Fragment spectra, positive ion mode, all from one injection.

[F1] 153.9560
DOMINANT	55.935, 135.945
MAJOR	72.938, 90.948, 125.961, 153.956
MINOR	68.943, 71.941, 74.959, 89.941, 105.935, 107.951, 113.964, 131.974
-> Likely inorganic or metal-containing ion. Confidence 0.80. Elutes at 119 s.

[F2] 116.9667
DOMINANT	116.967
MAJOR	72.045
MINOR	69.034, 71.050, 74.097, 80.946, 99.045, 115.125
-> Losses from the precursor: 2 H2O to 80.946. Elutes at 147 s.

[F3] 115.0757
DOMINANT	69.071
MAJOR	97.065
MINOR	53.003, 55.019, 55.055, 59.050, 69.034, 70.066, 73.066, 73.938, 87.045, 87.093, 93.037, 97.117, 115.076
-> Losses from the precursor: H2O to 97.065, C2H4 to 87.045, CH2O2 to 69.071, C2H4O2 to 55.055. Elutes at 187 s.

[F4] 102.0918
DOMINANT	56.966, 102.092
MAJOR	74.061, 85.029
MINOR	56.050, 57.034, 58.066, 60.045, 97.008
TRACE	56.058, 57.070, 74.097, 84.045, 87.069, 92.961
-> Best ion formula, uncertain: C5H12NO+. Elutes at 188 s.

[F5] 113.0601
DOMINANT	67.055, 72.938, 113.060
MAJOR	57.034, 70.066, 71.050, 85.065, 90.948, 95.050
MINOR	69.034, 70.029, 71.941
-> Losses from the precursor: H2O to 95.050, CO to 85.065, C2H2O to 71.050, CH2O2 to 67.055. Elutes at 242 s.

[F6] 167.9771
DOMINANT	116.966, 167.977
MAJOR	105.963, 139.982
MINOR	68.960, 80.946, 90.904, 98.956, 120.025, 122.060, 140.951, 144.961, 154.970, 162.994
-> Likely inorganic or metal-containing ion. Confidence 0.80. Elutes at 245 s.

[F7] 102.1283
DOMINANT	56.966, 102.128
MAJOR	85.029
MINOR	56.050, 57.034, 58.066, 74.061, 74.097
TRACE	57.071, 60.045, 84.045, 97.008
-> C6H16N+; most likely C6H15N as [M+H]+. No structure assigned. Elutes at 249 s.

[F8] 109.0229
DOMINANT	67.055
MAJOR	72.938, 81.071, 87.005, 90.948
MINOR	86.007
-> No annotation. Elutes at 267 s.

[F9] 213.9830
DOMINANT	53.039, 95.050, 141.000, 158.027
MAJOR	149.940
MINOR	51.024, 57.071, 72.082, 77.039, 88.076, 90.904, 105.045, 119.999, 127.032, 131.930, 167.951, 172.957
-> Unassigned. Elutes at 277 s.

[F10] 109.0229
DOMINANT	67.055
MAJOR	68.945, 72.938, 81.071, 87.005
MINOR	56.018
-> Not annotated. Elutes at 295 s.

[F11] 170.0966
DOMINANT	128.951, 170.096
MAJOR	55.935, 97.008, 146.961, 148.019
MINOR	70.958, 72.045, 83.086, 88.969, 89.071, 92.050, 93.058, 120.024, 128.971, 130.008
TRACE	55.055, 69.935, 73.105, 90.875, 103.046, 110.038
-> Best ion formula, uncertain: C12H12N+. Much of the strong signal is not assigned to this ion. Elutes at 295 s.

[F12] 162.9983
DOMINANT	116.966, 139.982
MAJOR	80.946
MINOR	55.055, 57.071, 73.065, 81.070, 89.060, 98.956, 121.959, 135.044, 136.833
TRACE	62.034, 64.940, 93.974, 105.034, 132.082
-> Likely inorganic or metal-containing ion. Confidence 0.80. Elutes at 321 s.

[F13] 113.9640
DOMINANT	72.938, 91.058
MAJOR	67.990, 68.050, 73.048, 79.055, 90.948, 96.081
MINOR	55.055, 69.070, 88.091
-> Likely iron adduct ion: FeC2H4NO+. A better scan would help confirm this. Confidence 0.88. Elutes at 322 s.

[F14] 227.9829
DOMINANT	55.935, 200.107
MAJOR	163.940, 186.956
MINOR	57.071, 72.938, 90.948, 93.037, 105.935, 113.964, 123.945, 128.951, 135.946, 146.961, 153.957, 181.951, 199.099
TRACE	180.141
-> Likely inorganic or metal-containing ion. Confidence 0.80. Elutes at 326 s.

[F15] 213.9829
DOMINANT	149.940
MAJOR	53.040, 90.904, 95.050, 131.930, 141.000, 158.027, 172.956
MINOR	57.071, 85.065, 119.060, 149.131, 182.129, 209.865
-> No confident match or formula. Elutes at 370 s.

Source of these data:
Mass spectrometer: Q Exactive
Study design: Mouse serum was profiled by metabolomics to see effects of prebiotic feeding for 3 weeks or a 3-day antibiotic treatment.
Run type: blank
Project: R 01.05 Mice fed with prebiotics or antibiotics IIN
Keywords: Mice serum, antibiotics, prebiotics
